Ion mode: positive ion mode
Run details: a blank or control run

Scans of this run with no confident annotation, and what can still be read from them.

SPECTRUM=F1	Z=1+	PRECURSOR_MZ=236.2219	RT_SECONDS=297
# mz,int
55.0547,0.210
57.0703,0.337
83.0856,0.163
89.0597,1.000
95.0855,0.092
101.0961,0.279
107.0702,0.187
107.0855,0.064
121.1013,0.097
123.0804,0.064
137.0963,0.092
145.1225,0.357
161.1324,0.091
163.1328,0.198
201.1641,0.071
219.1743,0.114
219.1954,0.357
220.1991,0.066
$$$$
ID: Likely 1-[2-(2-butoxyethoxy)ethoxy]butane, CCCCOCCOCCOCCCC (C12H26O3, [M+NH4]+). Class: Organooxygen compounds. (p = 0.74).
Fragment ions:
- 55.0547 C4H7+
- 57.0703 C4H9+ (piece *CCCC)
- 83.0856 C6H11+
- 95.0855 C7H11+
- 101.0961 C6H13O+ (piece *CCOCCCC)
- 107.0702 C4H11O3+
- 107.0855 C8H11+
- 121.1013 C9H13+
- 163.1328 C8H19O3+ (piece *OCCOCCOCCCC)
- 219.1954 C12H27O3+
Possible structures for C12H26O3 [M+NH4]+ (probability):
- 1-[2-(2-butoxyethoxy)ethoxy]butane, CCCCOCCOCCOCCCC, p=0.74
- none of these, p=0.26

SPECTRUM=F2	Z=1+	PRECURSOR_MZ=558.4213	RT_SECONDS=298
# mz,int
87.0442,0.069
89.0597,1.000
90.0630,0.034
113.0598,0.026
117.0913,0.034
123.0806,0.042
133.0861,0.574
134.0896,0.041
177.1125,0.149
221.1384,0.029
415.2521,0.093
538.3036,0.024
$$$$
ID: [M+NH4]+ of C27H56O10; best candidate, uncertain: CCCCCCCCCOCCOCCOCCOCCOCCOCCOCCOCCOCCO. Class: Organooxygen compounds. (p = 0.67).
Fragment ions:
- 87.0442 C4H7O2+
- 89.0597 C4H9O2+
- 133.0861 C6H13O3+
- 177.1125 C8H17O4+
Possible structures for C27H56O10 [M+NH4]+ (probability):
- CCCCCCCCCOCCOCCOCCOCCOCCOCCOCCOCCOCCO, p=0.67
- none of these, p=0.33

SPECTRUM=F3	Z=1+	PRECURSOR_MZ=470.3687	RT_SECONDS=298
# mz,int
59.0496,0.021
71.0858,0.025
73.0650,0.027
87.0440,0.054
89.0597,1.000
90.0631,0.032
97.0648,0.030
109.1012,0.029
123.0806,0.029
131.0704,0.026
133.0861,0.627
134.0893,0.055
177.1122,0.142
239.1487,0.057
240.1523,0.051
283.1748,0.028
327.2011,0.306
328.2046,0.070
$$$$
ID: Ion C23H52NO8+, likely [M+NH4]+ of C23H48O8; structure open. Class: Organooxygen compounds. (p = 0.89).
Fragment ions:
- 87.0440 C4H7O2+
- 89.0597 C4H9O2+
- 133.0861 C6H13O3+
- 177.1122 C8H17O4+
- 239.1487 C10H23O6+
- 327.2011 C14H31O8+

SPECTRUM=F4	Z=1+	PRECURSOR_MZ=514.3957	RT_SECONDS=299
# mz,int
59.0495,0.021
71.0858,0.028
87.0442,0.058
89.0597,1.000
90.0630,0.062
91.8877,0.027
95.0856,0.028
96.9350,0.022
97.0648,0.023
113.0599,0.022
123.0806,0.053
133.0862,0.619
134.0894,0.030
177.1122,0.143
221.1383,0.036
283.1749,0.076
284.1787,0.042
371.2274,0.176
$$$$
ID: [M+NH4]+ of C25H52O9; best candidate, uncertain: CCCCCCCCCOCCOCCOCCOCCOCCOCCOCCOCCO. (p = 0.60).
Fragment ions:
- 87.0442 C4H7O2+
- 89.0597 C4H9O2+
- 133.0862 C6H13O3+
- 177.1122 C8H17O4+
- 283.1749 C12H27O7+
- 371.2274 C16H35O9+
Possible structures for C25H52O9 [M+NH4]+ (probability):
- CCCCCCCCCOCCOCCOCCOCCOCCOCCOCCOCCO, p=0.60
- none of these, p=0.40

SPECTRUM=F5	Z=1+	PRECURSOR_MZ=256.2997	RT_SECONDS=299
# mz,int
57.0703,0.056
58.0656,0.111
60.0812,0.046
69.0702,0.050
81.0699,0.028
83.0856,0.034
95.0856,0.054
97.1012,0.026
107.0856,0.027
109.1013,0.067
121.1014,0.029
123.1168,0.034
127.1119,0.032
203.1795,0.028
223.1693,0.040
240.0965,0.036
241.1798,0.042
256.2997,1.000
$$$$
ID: Composition C17H38N+; not identified further.

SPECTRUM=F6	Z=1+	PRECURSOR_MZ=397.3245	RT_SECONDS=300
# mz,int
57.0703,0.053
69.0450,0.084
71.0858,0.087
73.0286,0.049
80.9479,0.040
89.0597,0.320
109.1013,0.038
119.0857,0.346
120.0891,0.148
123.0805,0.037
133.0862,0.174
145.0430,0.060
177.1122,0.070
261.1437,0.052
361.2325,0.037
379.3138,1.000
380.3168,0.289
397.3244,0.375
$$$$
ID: Precursor loses H2O to 379.3138. Fragments with one fitting formula: 133.0862 C6H13O3+, 119.0857 C9H11+, 89.0597 C4H9O2+, 71.0858 C5H11+, 69.0450 C3H5N2+, 57.0703 C4H9+. Possible markers: 133.0862 (polyethylene glycol unit), 89.0597 (polyethylene glycol unit). Formula: undetermined. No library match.

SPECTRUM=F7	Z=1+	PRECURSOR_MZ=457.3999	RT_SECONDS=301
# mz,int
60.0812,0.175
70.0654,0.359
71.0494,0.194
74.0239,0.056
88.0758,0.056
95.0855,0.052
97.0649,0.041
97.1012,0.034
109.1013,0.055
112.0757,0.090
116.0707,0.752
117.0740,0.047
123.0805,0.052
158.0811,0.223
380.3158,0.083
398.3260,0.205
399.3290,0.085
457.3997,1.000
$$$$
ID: Precursor loses C3H9N to 398.3260. Tentative formulas, best first: C26H53N2O4+, score 0.64. If right, neutral C26H52N2O4, [M+H]+. Under C26H53N2O4+: assigned ions: 398.3260 C23H44NO4+, 380.3158 C23H42NO3+, 158.0811 C7H12NO3+, 116.0707 C5H10NO2+, 112.0757 C6H10NO+, 109.1013 C8H13+, 97.1012 C7H13+, 97.0649 C6H9O+, 95.0855 C7H11+, 88.0758 C4H10NO+, 74.0239 C2H4NO2+, 71.0494 C4H7O+, 70.0654 C4H8N+, 60.0812 C3H10N+. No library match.

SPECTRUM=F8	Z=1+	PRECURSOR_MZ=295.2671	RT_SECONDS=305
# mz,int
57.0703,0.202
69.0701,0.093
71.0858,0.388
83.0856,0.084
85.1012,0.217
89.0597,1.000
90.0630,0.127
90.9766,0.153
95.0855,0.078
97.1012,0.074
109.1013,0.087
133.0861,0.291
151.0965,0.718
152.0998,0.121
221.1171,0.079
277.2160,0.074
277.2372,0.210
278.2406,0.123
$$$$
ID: Precursor loses NH3 to 278.2406. Fragments with one fitting formula: 95.0855 C7H11+, 89.0597 C4H9O2+, 85.1012 C6H13+, 83.0856 C6H11+, 71.0858 C5H11+, 69.0701 C5H9+, 57.0703 C4H9+. Possible markers: 89.0597 (polyethylene glycol unit). Formula: undetermined. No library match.
